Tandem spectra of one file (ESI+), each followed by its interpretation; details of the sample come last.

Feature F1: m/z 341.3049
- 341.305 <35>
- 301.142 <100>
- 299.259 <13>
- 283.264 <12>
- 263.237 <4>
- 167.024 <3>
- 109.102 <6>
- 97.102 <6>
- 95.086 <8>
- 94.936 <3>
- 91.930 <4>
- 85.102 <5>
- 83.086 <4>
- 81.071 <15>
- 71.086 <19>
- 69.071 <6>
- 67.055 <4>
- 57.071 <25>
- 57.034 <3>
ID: Composition C21H41O3+; not identified further. Retention time: 4.7 min.

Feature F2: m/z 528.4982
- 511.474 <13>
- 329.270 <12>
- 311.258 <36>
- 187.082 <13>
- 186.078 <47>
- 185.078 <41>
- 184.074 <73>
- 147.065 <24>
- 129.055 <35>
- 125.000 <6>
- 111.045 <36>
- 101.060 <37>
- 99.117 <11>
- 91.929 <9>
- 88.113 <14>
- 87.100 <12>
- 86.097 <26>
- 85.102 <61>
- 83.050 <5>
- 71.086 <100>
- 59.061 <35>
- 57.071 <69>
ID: Mass differences fit NH3 to 511.474. Fragments with one fitting formula: 99.117 C7H15+, 88.113 C5H14N+, 86.097 C5H12N+, 85.102 C6H13+, 71.086 C5H11+, 59.061 C2H7N2+, 57.071 C4H9+. Retention time: 4.7 min.

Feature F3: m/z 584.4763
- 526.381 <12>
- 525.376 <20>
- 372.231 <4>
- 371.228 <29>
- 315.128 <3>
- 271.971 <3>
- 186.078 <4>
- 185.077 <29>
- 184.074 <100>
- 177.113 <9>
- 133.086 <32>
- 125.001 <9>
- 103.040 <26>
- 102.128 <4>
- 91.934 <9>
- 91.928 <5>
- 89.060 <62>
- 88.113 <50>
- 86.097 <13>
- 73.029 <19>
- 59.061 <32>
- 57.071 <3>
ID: Fragments with one fitting formula: 103.040 C4H7O3+, 89.060 C4H9O2+, 88.113 C5H14N+, 86.097 C5H12N+, 73.029 C3H5O2+, 59.061 C2H7N2+. Commonly read as 89.060 (polyethylene glycol unit), though other structures fit. Retention time: 4.7 min.

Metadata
Source: Homo sapiens
Instrument: Q-Exactive
Preparation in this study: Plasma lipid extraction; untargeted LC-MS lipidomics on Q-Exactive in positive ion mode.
Method: positive mode LC-MS, Q-Exactive
Material: plasma
Clinical group: normal control
Project: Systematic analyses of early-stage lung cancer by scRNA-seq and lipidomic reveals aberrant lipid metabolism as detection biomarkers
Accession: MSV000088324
